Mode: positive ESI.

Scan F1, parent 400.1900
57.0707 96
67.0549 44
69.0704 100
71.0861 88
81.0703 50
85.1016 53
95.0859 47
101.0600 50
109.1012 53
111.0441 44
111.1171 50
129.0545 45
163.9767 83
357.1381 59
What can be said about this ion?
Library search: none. No formula scored well. Small ions: 111.1171 C8H15+, 111.0441 C6H7O2+, 109.1012 C8H13+, 101.0600 C5H9O2+, 95.0859 C7H11+, 85.1016 C6H13+, 81.0703 C6H9+, 71.0861 C5H11+, 69.0704 C5H9+, 67.0549 C5H7+. Eluted at 34.2 min.

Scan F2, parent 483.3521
57.0342 7 C3H5O+
57.0705 5 C4H9+
59.0499 100 C3H7O+
71.0862 2
85.0290 9 C4H5O2+
89.0601 9 C4H9O2+
90.9771 4
101.0599 21 C5H9O2+
117.0912 21 C6H13O2+
133.0859 4 C6H13O3+
311.2570 5
341.3048 7 C21H41O3+ (loss of C3H10O6)
342.3076 8
What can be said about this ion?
Tentatively PPG (8), CC(O)COC(C)COC(C)COC(C)COC(C)COC(C)COC(C)COC(C)CO (C24H50O9, [M+H]+). Confidence 0.50. Eluted at 34.2 min.
Candidates for C24H50O9 [M+H]+, with the chance of each: PPG (8), CC(O)COC(C)COC(C)COC(C)COC(C)COC(C)COC(C)COC(C)CO, p=0.50; CC(O)COC(C)COC(C)COC(C)COCC(C)OCC(C)OCC(C)OCC(C)O, p=0.07; CC(O)COCC(C)OC(C)(C)OC(C)COCC(C)OC(C)(C)OC(C)COCC(C)O, p=0.03; something else, p=0.40

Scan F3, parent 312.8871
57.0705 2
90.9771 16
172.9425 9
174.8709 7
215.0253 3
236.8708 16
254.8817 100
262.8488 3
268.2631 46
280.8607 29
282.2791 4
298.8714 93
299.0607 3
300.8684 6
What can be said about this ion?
Likely inorganic or metal-containing ion. Confidence 0.80. Eluted at 35.0 min.

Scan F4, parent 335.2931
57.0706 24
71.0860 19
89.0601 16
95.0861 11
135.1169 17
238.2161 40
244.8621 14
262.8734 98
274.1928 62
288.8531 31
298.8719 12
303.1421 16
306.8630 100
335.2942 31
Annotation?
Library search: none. No formula scored well. Small ions: 135.1169 C10H15+, 95.0861 C7H11+, 89.0601 C4H9O2+, 71.0860 C5H11+, 57.0706 C4H9+. Eluted at 35.1 min.

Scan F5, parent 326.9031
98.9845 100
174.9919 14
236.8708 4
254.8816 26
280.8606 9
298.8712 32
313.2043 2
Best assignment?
Likely inorganic or metal-containing ion. Confidence 0.80. Eluted at 35.2 min.

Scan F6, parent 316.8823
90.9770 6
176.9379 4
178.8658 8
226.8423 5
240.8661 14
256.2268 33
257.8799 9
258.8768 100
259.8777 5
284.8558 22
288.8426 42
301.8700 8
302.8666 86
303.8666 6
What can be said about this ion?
Likely inorganic or metal-containing ion. Confidence 0.80. Eluted at 35.3 min.

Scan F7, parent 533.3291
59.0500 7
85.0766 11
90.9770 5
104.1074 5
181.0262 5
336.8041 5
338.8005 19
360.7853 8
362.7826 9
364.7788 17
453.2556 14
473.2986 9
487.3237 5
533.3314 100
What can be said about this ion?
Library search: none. No formula scored well. Small ions: 104.1074 C5H14NO+, 85.0766 C4H9N2+. Eluted at 35.3 min.

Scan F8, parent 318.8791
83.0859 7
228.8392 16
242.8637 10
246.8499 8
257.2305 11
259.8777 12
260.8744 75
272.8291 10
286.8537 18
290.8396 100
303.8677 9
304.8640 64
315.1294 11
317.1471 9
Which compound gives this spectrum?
Likely inorganic or metal-containing ion. Confidence 0.80. Eluted at 35.4 min.

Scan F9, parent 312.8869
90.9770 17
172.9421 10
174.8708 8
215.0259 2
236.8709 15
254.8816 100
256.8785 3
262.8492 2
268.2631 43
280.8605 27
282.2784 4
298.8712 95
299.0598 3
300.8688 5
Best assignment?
Likely inorganic or metal-containing ion. Confidence 0.80. Eluted at 35.4 min.

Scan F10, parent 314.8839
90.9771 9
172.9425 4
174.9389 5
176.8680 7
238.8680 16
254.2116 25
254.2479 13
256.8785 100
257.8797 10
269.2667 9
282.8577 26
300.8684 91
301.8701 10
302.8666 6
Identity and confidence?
Likely inorganic or metal-containing ion. Confidence 0.80. Eluted at 35.5 min.

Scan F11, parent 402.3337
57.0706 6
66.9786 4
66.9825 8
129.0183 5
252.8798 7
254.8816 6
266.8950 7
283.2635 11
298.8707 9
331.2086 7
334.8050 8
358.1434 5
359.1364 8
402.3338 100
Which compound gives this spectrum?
The ion is C24H45NNaO2+. Another ion of the same compound would help confirm this. Eluted at 35.7 min.

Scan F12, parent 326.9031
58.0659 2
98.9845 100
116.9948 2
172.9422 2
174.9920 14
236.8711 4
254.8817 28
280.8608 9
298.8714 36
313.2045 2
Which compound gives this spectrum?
Likely inorganic or metal-containing ion. Confidence 0.80. Eluted at 35.7 min.

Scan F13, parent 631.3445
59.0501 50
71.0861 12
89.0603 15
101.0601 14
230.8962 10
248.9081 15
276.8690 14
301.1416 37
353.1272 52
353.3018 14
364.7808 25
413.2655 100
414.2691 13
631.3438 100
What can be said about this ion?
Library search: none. No formula scored well. Small ions: 101.0601 C5H9O2+, 89.0603 C4H9O2+, 71.0861 C5H11+. Eluted at 35.9 min.

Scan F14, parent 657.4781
57.0342 7 C3H5O+
57.0706 5 C4H9+
59.0499 100 C3H7O+
71.0859 4
89.0601 12 C4H9O2+
101.0599 16 C5H9O2+
115.0756 4
117.0913 24 C6H13O2+
237.9405 4
268.2625 6
274.9527 6
276.9497 16
278.9507 5
514.4976 8
Identity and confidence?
Tentatively PPG (11), CC(O)COC(C)COC(C)COC(C)COC(C)COC(C)COC(C)COC(C)COC(C)COC(C)COC(C)CO (C33H68O12, [M+H]+). Likely class: Organooxygen compounds. Confidence 0.66. Eluted at 36.1 min.
Candidates for C33H68O12 [M+H]+, with the chance of each: PPG (11), CC(O)COC(C)COC(C)COC(C)COC(C)COC(C)COC(C)COC(C)COC(C)COC(C)COC(C)CO, p=0.66; something else, p=0.34

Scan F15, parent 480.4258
57.0706 23 C4H9+
59.0498 19 C3H7O+
69.0706 5 C5H9+
71.0861 26 C5H11+
85.1017 21 C6H13+
89.0602 100
90.9770 16
95.0858 7 C7H11+
97.1015 5 C7H13+
101.0600 26 C5H9O2+
104.1076 6
133.0857 43
256.9810 19
342.7970 6
Identity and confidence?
Ion C26H58NO6+, likely [M+NH4]+ of C26H54O6; structure open. Confidence 0.88. Eluted at 36.4 min.
Candidates for C26H54O6 [M+NH4]+, with the chance of each: 2-[2-[2-[2-(2-hexadecoxyethoxy)ethoxy]ethoxy]ethoxy]ethanol, CCCCCCCCCCCCCCCCOCCOCCOCCOCCOCCO, p=0.46; something else, p=0.54

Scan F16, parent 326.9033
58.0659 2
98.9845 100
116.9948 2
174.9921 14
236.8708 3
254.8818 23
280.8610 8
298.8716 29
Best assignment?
Likely inorganic or metal-containing ion. Confidence 0.80. Eluted at 36.4 min.

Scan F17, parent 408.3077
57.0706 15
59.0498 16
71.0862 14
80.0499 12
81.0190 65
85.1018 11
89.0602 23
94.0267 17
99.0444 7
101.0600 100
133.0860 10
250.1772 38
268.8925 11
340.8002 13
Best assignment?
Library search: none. No formula scored well. Small ions: 133.0860 C6H13O3+, 101.0600 C5H9O2+, 99.0444 C5H7O2+, 89.0602 C4H9O2+, 85.1018 C6H13+, 80.0499 C5H6N+, 71.0862 C5H11+, 59.0498 C3H7O+. Eluted at 36.4 min.

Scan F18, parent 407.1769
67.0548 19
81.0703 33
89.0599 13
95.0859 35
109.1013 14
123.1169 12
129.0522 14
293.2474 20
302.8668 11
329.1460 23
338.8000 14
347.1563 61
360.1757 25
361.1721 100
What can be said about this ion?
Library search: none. Formula candidates: C24H24FN2O3+ (score 0.20, explains 75%). Losses from the precursor: CH2O2 to 361.1721, C2H4O2 to 347.1563. Small ions: 123.1169 C9H15+, 109.1013 C8H13+, 95.0859 C7H11+, 89.0599 C4H9O2+, 81.0703 C6H9+, 67.0548 C5H7+. Eluted at 36.6 min.

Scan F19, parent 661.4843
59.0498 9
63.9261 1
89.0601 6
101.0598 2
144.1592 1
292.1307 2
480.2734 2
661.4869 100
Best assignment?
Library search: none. No formula scored well. Small ions: 101.0598 C5H9O2+, 89.0601 C4H9O2+, 59.0498 C3H7O+. Eluted at 36.6 min.

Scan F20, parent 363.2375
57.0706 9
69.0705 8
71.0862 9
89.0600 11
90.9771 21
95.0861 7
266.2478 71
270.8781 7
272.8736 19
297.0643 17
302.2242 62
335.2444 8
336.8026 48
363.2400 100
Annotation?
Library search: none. No formula scored well. Losses from the precursor: CO to 335.2444. Small ions: 95.0861 C7H11+, 89.0600 C4H9O2+, 71.0862 C5H11+, 69.0705 C5H9+, 57.0706 C4H9+. Eluted at 36.7 min.

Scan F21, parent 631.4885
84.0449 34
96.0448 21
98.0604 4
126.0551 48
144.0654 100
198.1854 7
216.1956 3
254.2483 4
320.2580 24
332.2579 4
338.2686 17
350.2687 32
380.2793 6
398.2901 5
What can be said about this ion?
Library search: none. No formula scored well. Small ions: 144.0654 C6H10NO3+, 126.0551 C6H8NO2+, 96.0448 C5H6NO+, 84.0449 C4H6NO+. Eluted at 37.6 min.

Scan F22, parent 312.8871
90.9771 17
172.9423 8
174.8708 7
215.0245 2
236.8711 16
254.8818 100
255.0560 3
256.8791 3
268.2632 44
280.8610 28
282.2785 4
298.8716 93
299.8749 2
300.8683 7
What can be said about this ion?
Likely inorganic or metal-containing ion. Confidence 0.80. Eluted at 38.5 min.

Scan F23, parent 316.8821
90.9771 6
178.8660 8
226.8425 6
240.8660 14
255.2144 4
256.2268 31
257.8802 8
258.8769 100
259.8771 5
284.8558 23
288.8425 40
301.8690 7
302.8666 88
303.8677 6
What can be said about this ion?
Likely inorganic or metal-containing ion. Confidence 0.80. Eluted at 38.5 min.

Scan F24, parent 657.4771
57.0343 4 C3H5O+
59.0499 100 C3H7O+
89.0601 6 C4H9O2+
101.0600 16 C5H9O2+
115.0756 7 C6H11O2+
117.0912 15 C6H13O2+
133.0394 4
262.2544 4
268.2639 13
294.2773 4
329.3155 5
512.2032 4
514.4973 14
600.1617 4
Annotation?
Likely PPG (11), CC(O)COC(C)COC(C)COC(C)COC(C)COC(C)COC(C)COC(C)COC(C)COC(C)COC(C)CO (C33H68O12, [M+H]+). Confidence 0.89. Eluted at 38.7 min.
Candidates for C33H68O12 [M+H]+, with the chance of each: PPG (11), CC(O)COC(C)COC(C)COC(C)COC(C)COC(C)COC(C)COC(C)COC(C)COC(C)COC(C)CO, p=0.89; something else, p=0.11

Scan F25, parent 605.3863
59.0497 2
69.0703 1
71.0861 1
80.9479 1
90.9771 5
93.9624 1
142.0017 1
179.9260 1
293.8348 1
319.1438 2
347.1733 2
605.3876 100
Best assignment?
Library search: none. No formula scored well. Small ions: 71.0861 C5H11+, 69.0703 C5H9+, 59.0497 C3H7O+. Eluted at 38.8 min.

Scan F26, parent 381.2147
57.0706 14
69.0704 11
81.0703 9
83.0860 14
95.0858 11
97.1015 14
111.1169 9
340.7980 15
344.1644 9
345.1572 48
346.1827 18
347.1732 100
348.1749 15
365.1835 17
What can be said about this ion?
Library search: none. No formula scored well. Small ions: 111.1169 C8H15+, 97.1015 C7H13+, 95.0858 C7H11+, 83.0860 C6H11+, 81.0703 C6H9+, 69.0704 C5H9+. Eluted at 38.8 min.

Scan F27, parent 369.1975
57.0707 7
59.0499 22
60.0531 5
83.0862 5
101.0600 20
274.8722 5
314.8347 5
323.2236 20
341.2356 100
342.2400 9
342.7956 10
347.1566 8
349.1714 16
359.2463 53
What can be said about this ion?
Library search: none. No formula scored well. Small ions: 101.0600 C5H9O2+, 83.0862 C6H11+. Eluted at 39.0 min.

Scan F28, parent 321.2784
67.0548 44 C5H7+
69.0705 19 C5H9+
81.0703 88 C6H9+
83.0860 20 C6H11+
95.0859 100 C7H11+
109.1014 56 C8H13+
121.1012 21 C9H13+
123.1168 24 C9H15+ (loss of C12H22O2)
135.1167 22 C10H15+ (loss of C11H22O2)
173.1324 18 C13H17+ (loss of C8H20O2)
271.2418 24 C20H31+ (loss of CH6O2)
289.2516 17
292.8374 43
321.2787 17 precursor
Annotation?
A weak lead: FA 20:2;O methyl ester, C21H38O3, [M+H-H2O]+. Confidence 0.82. Eluted at 39.0 min.

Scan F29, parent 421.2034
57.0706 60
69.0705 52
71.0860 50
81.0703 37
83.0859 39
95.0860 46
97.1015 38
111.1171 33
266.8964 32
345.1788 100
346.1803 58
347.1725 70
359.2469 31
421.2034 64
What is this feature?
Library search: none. No formula scored well. Small ions: 111.1171 C8H15+, 97.1015 C7H13+, 95.0860 C7H11+, 83.0859 C6H11+, 81.0703 C6H9+, 71.0860 C5H11+, 69.0705 C5H9+. Eluted at 39.0 min.

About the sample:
Organism: Bathymodiolus gladius
Instrument: Q Exactive
Preparation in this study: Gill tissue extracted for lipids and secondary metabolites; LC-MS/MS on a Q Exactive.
Material: gill tissue
Dataset: Bathymodiolus comp
